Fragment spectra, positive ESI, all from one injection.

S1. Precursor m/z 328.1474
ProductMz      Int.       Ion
  89.0611         4
 128.0334         3 C5H6NO3+
 185.0560         5 C7H9N2O4+
 197.0566         4
 215.0638        67 C6H12N2NaO5+
 216.0702         5
 292.1230         3
 298.1430         5
 310.1359         5
 328.1476       100 C12H23N3NaO6+ precursor
Best ion formula, uncertain: C12H23N3NaO6+. tR 0.7 min.

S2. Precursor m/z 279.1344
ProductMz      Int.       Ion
  86.0979         5
  91.0556         4
 116.0708        77 C5H10NO2+
 117.0748         6
 119.0493         5  C8H7O+
 136.0757       100 C8H10NO+
 137.0793         9
 149.0235        14 C8H5O3+
 167.0700         8 C9H11O3+
 182.0838         5
 215.1425         8
 219.0778         6
 221.0817         9 C12H13O4+ loss of C2H6N2
 221.0967         4
 253.0018         6
 271.0122        16
Likely tyrosyl-proline, NC(Cc1ccc(O)cc1)C(=O)N1CCCC1C(=O)O or a close isomer (C14H18N2O4, [M+H]+). Class: Carboxylic acids and derivatives. tR 0.7 min.
Structure candidates for C14H18N2O4 [M+H]+, most likely first: tyrosyl-proline, NC(Cc1ccc(O)cc1)C(=O)N1CCCC1C(=O)O, p=0.75 | something else, p=0.25

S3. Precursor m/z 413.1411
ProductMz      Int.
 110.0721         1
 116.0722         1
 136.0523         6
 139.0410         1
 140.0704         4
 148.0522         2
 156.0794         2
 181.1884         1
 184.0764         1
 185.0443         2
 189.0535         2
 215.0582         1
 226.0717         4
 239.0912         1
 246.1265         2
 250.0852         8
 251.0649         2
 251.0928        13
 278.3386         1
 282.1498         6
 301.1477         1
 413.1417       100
Composition C17H26NaO10+; not identified further. A better scan would help confirm this. tR 0.7 min.

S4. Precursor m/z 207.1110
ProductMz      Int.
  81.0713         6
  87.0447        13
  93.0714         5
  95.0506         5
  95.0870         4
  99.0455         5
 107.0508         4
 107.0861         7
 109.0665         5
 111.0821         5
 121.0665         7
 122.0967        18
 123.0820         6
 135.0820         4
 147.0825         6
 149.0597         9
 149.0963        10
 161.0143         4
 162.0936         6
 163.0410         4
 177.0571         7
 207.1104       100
Best ion formula, uncertain: C9H16N2NaO2+. This ion alone may not settle the call. tR 0.7 min.

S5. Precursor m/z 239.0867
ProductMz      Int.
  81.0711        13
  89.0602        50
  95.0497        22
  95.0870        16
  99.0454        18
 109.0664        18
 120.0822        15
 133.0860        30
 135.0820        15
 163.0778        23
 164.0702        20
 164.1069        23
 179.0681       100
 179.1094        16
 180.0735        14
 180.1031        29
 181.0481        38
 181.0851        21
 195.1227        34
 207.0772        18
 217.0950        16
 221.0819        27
Small ions: 95.0497 C6H7O+. Formula: undetermined. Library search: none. tR 0.7 min.

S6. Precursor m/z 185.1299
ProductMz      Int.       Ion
  81.0704         8   C6H9+
  86.0606        27 C4H8NO+ loss of C5H9NO
  97.0653         7 C6H9O+ loss of C3H8N2O
  98.0605        13 C5H8NO+ loss of C4H9NO
  99.0445         6 C5H7O2+ loss of C4H10N2
 100.0761         6 C5H10NO+ loss of C4H7NO
 102.0917         7 C5H12NO+ loss of C4H5NO
 109.0651        11 C7H9O+ loss of C2H8N2O
 113.0964         5 C7H13O+ loss of C2H4N2O
 114.0552        25 C5H8NO2+ loss of C4H9N
 121.0650         7 C8H9O+ loss of CH8N2O
 123.0806         5
 125.0599         8 C7H9O2+ loss of C2H8N2
 125.1074        25
 126.0915       100 C7H12NO+ loss of C2H5NO
 127.0754         5 C7H11O2+ loss of C2H6N2
 127.0948         8
 139.0755         5 C8H11O2+ loss of CH6N2
 141.0909         7 C8H13O2+ loss of CH4N2
 143.1178        13 C7H15N2O+ loss of C2H2O
 149.0596         5
 185.1284        23 C9H17N2O2+ precursor
Ion C9H17N2O2+, likely [M+H]+ of C9H16N2O2; structure open. tR 0.7 min.

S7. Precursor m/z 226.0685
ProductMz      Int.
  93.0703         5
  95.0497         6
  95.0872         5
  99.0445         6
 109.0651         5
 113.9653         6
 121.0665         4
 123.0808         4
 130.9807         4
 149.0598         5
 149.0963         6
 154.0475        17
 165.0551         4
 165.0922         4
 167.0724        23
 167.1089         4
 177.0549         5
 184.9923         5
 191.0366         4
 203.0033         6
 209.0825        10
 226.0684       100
Composition C8H13NNaO5+; not identified further. This ion alone may not settle the call. tR 0.8 min.

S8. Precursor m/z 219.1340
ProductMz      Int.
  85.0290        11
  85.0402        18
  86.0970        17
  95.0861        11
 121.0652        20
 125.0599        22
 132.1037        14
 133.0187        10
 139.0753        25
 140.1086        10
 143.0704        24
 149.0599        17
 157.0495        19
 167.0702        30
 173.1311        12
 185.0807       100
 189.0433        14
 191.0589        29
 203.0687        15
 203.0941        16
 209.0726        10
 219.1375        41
Best ion formula, uncertain: C9H19N2O4+. Much of the strong signal is not assigned to this ion. tR 0.8 min.

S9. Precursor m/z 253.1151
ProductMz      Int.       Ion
  84.9606         4
  87.0445         3 C4H7O2+
  95.0496         7  C6H7O+
  97.0656         5  C6H9O+
  99.0450         4 C5H7O2+
 109.0655         4  C7H9O+
 120.0814         5 C8H10N+
 121.0403         7 C6H5N2O+
 123.0444         7 C7H7O2+
 140.0465         8
 151.0398         4 C8H7O3+
 155.0704        11 C8H11O3+ loss of C2H7N2NaO
 167.0706         5 C9H11O3+ loss of CH7N2NaO
 182.0812        13 C9H12NO3+ loss of CH6NNaO
 193.0838         9 C9H14NaO3+ loss of CH4N2O
 195.0648         4
 195.0993        10 C9H16NaO3+ loss of CH2N2O
 201.0226         4
 213.0226         5
 231.0336         6
 235.1077        23
 253.1175       100 C10H18N2NaO4+ precursor
Best ion formula, uncertain: C10H18N2NaO4+. This ion alone may not settle the call. tR 0.8 min.

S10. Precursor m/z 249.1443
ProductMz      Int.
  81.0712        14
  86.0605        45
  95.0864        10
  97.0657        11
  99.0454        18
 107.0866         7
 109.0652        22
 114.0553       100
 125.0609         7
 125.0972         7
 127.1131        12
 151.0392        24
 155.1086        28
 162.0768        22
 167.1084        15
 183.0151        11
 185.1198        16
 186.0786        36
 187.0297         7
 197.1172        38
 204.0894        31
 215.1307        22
Small ions: 114.0553 C5H8NO2+, 86.0605 C4H8NO+. Formula: undetermined. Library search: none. tR 0.8 min.

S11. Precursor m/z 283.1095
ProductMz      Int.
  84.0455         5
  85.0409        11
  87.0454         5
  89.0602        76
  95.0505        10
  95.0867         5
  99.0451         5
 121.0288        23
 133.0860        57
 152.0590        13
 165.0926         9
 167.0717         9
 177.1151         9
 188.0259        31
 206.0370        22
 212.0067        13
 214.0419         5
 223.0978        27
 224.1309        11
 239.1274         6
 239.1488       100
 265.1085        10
Small ions: 89.0602 C4H9O2+. Possible markers: 89.0602 (polyethylene glycol unit). Formula: undetermined. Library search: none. tR 0.9 min.

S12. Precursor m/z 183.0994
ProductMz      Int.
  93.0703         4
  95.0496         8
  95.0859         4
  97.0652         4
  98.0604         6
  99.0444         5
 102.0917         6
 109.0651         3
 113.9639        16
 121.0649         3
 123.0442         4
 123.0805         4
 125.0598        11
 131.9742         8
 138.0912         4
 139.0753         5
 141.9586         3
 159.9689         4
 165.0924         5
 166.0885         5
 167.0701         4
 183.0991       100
Composition C6H11N6O+; not identified further. May be an in-source fragment. tR 0.9 min.

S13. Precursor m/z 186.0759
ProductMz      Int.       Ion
  79.0547         7   C6H7+
  81.0705        58   C6H9+
  83.0861        16  C6H11+
  85.0654         9  C5H9O+
  86.0606        84 C4H8NO+
  95.0859        16 C7H11+ loss of CHNO4
  97.0653        11 C6H9O+ loss of C2H3NO3
  98.0968        23 C6H12N+ loss of C2O4
  99.0809        31 C6H11O+ loss of C2HNO3
 109.0651        35 C7H9O+ loss of CH3NO3
 111.0444         7 C6H7O2+ loss of C2H5NO2
 114.0552        78 C5H8NO2+ loss of C3H4O2
 118.0465         9
 123.0806        25
 125.0598        14 C7H9O2+ loss of CH3NO2
 126.0915       100
 127.0755        31 C7H11O2+ loss of CHNO2
 141.0910        70
 144.1018        12
 151.0752        16
 153.0307         8
 169.0856        19
Best ion formula, uncertain: C8H12NO4+. tR 0.9 min.

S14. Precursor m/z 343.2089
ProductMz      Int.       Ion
 181.0492        20
 183.0991       100 C8H16NaO3+
 184.1026         9
 199.0665         5
 203.0224        13
 217.0744         7
 221.0361         7
 327.1170         6
Best ion formula, uncertain: C16H32NaO6+. tR 1.0 min.

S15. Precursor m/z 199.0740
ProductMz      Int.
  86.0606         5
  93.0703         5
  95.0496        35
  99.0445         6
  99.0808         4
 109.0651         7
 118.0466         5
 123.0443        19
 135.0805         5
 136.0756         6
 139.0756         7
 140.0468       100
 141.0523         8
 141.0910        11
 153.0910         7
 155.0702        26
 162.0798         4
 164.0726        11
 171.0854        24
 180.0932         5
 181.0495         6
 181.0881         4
Small ions: 136.0756 C8H10NO+, 123.0443 C7H7O2+, 109.0651 C7H9O+, 99.0445 C5H7O2+, 95.0496 C6H7O+. Formula: undetermined. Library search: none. tR 1.0 min.

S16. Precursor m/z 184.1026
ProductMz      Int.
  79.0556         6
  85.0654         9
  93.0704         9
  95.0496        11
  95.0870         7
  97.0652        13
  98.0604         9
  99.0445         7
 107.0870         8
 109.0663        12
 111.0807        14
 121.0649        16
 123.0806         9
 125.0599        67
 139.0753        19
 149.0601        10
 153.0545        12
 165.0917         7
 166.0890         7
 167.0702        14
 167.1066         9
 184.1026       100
Formula: undetermined. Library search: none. tR 1.0 min.

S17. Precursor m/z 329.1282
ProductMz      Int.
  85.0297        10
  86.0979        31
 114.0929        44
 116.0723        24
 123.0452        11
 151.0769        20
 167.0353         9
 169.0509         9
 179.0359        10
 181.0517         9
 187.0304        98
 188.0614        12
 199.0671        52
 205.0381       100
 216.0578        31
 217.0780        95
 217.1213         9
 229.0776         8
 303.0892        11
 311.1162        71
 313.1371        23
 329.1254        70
Small ions: 169.0509 C9H5N4+. Formula: undetermined. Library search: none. tR 1.0 min.

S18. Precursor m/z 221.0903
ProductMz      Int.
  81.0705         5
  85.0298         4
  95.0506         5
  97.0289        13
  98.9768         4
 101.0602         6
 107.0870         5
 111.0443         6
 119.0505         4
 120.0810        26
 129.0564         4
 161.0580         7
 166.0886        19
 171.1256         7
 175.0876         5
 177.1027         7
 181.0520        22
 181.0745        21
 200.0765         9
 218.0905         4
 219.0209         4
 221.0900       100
Small ions: 120.0810 C8H10N+, 111.0443 C6H7O2+, 101.0602 C5H9O2+, 97.0289 C5H5O2+, 81.0705 C6H9+. Possible markers: 120.0810 (phenylalanine immonium). Formula: undetermined. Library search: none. tR 1.1 min.

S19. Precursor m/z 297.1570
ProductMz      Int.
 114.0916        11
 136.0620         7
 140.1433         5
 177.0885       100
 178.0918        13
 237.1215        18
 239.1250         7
Reads as magnesium adduct ion (MgC17H23NO2+). A better scan would help confirm this. tR 1.1 min.

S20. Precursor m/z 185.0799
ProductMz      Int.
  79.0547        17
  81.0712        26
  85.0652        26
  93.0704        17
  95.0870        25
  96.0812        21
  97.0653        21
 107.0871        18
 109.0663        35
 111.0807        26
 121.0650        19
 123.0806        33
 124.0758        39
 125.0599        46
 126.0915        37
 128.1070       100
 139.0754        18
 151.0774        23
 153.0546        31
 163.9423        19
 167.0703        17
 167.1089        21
Composition C9H13O4+; not identified further. A better scan would help confirm this. Much of the strong signal is not assigned to this ion. tR 1.2 min.

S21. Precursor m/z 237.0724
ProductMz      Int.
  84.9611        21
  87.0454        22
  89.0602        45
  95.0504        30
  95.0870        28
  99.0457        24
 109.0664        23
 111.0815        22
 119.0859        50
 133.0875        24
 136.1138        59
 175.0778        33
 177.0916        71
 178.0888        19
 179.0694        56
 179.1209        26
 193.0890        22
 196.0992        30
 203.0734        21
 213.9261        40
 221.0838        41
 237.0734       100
Small ions: 89.0602 C4H9O2+. Possible markers: 89.0602 (polyethylene glycol unit). Formula: undetermined. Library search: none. tR 1.2 min.

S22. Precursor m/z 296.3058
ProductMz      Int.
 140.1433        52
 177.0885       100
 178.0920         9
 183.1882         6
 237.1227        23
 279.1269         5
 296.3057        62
Composition C18H38N3+; not identified further. A better scan would help confirm this. Much of the strong signal is not assigned to this ion. tR 1.3 min.

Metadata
Source: Homo sapiens
Acquired on: Q Exactive
Study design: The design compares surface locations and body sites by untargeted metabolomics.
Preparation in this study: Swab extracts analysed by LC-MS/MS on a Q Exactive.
Area: right
Material: skin swab
Study: MS Human habitat Group 3
